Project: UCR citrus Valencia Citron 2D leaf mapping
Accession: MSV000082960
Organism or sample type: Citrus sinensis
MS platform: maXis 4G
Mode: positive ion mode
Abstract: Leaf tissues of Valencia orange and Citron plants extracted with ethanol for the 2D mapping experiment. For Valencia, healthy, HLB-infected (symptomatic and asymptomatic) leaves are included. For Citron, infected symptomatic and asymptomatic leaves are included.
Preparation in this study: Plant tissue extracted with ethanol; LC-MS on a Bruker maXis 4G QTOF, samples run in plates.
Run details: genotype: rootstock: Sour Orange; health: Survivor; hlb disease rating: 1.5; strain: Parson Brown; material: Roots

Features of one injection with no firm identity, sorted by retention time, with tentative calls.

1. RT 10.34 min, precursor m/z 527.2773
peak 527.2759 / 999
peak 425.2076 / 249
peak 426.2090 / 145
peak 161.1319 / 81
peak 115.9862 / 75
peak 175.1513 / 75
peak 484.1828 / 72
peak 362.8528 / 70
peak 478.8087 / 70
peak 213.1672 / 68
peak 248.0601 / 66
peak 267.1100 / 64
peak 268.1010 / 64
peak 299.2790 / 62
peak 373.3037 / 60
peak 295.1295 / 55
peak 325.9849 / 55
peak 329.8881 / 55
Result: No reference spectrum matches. No confident formula. Fragments with one fitting formula: 161.1319 C12H17+.

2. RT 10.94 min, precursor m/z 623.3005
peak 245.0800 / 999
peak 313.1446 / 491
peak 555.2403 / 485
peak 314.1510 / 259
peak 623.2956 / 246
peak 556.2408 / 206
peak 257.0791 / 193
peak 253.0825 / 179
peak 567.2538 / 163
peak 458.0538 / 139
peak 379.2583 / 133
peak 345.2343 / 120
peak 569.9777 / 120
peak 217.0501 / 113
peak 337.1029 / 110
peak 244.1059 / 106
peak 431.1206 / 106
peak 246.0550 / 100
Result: The ion is C39H43O7+. This scan alone may not settle the call.

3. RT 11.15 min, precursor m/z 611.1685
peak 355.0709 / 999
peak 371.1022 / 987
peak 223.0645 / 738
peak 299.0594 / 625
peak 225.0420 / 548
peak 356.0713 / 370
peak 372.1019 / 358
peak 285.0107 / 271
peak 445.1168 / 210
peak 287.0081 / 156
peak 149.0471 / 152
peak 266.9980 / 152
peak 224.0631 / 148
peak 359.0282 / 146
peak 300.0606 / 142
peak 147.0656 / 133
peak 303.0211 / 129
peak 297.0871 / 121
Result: Reads as siloxane background ion.

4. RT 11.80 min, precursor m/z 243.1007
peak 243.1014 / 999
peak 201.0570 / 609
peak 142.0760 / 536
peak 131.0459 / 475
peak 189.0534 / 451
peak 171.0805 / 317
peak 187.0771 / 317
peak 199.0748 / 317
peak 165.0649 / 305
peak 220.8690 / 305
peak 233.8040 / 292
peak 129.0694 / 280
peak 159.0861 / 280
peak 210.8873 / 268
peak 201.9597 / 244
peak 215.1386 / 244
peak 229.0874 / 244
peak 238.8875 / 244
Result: The ion is C15H15O3+. This scan alone may not settle the call.

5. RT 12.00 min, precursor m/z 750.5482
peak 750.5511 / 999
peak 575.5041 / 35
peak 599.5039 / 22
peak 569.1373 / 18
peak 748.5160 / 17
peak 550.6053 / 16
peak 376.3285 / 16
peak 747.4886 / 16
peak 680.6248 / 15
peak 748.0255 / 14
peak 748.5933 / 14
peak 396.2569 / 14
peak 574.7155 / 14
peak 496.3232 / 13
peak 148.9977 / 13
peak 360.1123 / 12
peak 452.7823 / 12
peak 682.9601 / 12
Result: The ion is C41H77NNaO9+. This ion alone may not settle the call.

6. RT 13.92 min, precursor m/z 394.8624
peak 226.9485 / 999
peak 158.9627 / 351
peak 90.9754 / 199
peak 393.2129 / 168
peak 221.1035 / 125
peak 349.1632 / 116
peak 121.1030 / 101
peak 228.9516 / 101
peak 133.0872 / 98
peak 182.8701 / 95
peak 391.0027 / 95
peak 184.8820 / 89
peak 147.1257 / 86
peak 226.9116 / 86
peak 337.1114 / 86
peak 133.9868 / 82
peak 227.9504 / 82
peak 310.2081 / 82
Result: Probably not a sample metabolite as such: salt cluster ion, C3H7O8Cl2Na5K+. This scan alone may not settle the call.

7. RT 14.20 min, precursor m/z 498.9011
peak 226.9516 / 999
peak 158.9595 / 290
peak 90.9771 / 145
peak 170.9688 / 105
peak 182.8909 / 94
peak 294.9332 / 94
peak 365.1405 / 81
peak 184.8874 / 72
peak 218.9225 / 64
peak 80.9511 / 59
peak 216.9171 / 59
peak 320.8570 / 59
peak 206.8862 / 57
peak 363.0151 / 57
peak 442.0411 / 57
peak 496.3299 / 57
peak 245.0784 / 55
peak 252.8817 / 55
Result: Reads as inorganic or metal-containing ion.

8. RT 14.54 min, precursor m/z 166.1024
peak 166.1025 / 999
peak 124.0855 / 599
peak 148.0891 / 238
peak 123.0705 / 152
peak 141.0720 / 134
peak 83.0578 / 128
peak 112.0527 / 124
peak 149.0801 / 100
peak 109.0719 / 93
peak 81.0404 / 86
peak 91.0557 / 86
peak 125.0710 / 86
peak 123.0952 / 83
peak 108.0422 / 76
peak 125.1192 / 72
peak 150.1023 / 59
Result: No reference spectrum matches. No confident formula.

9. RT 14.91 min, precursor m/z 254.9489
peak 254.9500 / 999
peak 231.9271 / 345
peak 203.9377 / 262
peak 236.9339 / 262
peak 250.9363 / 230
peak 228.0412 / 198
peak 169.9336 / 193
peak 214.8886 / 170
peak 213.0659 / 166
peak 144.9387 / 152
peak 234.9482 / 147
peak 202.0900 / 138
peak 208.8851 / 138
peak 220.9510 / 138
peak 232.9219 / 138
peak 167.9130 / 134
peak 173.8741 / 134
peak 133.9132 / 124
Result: Reads as inorganic or metal-containing ion.

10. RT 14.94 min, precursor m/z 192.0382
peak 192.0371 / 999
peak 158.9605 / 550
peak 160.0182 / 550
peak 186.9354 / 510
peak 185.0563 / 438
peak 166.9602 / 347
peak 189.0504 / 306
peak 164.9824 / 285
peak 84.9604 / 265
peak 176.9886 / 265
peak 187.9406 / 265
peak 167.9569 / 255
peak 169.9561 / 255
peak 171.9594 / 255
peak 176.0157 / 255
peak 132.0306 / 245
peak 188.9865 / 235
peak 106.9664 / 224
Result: Reads as inorganic or metal-containing ion.

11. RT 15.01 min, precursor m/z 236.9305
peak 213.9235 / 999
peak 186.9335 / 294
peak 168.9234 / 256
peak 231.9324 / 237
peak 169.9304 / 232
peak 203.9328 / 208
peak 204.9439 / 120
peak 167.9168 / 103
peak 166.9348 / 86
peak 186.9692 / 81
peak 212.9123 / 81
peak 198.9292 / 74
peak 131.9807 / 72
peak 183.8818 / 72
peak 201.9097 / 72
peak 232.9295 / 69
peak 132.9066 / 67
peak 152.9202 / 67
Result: Reads as inorganic or metal-containing ion.

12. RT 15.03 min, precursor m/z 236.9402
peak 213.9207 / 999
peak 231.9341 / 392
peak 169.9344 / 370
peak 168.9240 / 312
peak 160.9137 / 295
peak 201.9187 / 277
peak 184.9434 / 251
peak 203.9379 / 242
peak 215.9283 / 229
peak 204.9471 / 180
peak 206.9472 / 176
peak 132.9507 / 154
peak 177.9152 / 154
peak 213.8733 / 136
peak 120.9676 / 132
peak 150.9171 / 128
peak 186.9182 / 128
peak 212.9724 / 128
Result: Reads as inorganic or metal-containing ion.
